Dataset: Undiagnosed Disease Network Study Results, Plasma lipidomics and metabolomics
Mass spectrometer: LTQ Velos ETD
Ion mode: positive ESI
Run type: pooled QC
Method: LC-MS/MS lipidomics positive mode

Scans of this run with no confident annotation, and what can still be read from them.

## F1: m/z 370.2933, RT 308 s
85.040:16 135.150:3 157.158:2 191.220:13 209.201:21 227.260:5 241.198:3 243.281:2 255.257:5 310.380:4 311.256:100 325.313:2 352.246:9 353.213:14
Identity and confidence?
Tentative composition C21H40NO4+. This scan alone may not settle the call.
Peaks:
  311.256 C19H35O3+ loss of C2H5NO

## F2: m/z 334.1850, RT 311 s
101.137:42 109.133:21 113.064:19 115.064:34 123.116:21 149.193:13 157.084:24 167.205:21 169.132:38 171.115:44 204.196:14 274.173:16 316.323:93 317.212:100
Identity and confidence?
Composition C15H28NO7+; not identified further. This scan alone may not settle the call.

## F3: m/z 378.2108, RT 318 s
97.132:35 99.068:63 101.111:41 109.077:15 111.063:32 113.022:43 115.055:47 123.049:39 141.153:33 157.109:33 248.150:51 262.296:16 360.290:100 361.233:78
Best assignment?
Tentative composition C17H32NO8+. This scan alone may not settle the call.

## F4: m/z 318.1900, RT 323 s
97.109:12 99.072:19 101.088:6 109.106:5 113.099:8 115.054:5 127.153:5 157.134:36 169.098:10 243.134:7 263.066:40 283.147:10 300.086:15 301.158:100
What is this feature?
Composition C15H28NO6+; not identified further. This scan alone may not settle the call. Much of the strong signal is not assigned to this ion.

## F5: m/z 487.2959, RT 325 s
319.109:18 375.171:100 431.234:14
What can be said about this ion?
Tentatively CC(C)(C)c1cc2c(c(C(C)(C)C)c1)OP(=O)(O)Oc1c(cc(C(C)(C)C)cc1C(C)(C)C)C2 (C29H43O4P, [M+H]+). Class: Organic phosphoric acids and derivatives.
Peaks:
  431.234 C25H36O4P+ loss of C4H8
  375.171 C21H28O4P+
  319.109 C17H20O4P+
Chance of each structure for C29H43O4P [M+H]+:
  CC(C)(C)c1cc2c(c(C(C)(C)C)c1)OP(=O)(O)Oc1c(cc(C(C)(C)C)cc1C(C)(C)C)C2 (0.54)
  CC(C)(C)c1ccc2c(C(C)(C)C)c1Cc1c(C(C)(C)C)ccc(c1C(C)(C)C)OP(=O)(O)O2 (0.04)
  COP1(=O)Oc2c(cc(C(C)(C)C)cc2C(C)(C)C)-c2cc(C(C)(C)C)cc(C(C)(C)C)c2O1 (0.04)
  CC(C)(C)c1cc2c(c(C(C)(C)C)c1)Cc1c(cc(C(C)(C)C)cc1C(C)(C)C)OP(=O)(O)O2 (0.04)
  none of these (0.34)

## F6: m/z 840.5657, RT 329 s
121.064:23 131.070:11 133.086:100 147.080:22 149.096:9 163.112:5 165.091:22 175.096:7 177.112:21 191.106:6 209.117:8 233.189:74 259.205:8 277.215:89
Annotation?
C42H82NO15+; most likely C42H78O15 as [M+NH4]+. No structure assigned.
Peaks:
  277.215 C18H29O2+
  259.205 C18H27O+
  233.189 C16H25O+
  209.117 C12H17O3+
  191.106 C12H15O2+
  177.112 C8H17O4+
  175.096 C8H15O4+
  165.091 C10H13O2+
  163.112 C11H15O+
  149.096 C10H13O+
  147.080 C10H11O+
  133.086 C6H13O3+
  131.070 C6H11O3+
  121.064 C8H9O+
Chance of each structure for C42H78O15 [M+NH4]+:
  Triton X-100.14, CC(C)(C)CC(C)(C)c1ccc(OCCOCCOCCOCCOCCOCCOCCOCCOCCOCCOCCOCCOCCOCCO)cc1 (0.45)
  CCCCCCCCc1ccc(OCCOCCOCCOCCOCCOCCOCCOCCOCCOCCOCCOCCOCCOCCO)cc1 (0.15)
  none of these (0.40)

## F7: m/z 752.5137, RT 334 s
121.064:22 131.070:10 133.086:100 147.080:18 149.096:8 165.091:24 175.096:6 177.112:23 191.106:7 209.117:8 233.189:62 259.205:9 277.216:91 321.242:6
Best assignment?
Tentatively CC(C)(C)CC(C)(C)c1ccc(OCCOCCOCCOCCOCCOCCOCCOCCOCCOCCOCCOCCO)cc1 or a related isomer (C38H70O13, [M+NH4]+).
Peaks:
  321.242 C20H33O3+
  277.216 C18H29O2+
  259.205 C18H27O+
  233.189 C16H25O+
  209.117 C12H17O3+
  191.106 C12H15O2+
  177.112 C8H17O4+
  175.096 C8H15O4+
  165.091 C10H13O2+
  149.096 C10H13O+
  147.080 C10H11O+
  133.086 C6H13O3+
  131.070 C6H11O3+
  121.064 C8H9O+
Chance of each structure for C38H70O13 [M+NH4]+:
  CC(C)(C)CC(C)(C)c1ccc(OCCOCCOCCOCCOCCOCCOCCOCCOCCOCCOCCOCCO)cc1 (0.42)
  CCCCCCCCc1ccc(OCCOCCOCCOCCOCCOCCOCCOCCOCCOCCOCCOCCO)cc1 (0.17)
  none of these (0.41)

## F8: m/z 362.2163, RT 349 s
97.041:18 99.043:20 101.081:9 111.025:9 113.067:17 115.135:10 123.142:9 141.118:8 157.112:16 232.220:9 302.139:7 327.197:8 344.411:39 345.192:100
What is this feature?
Composition C17H32NO7+; not identified further. This scan alone may not settle the call.
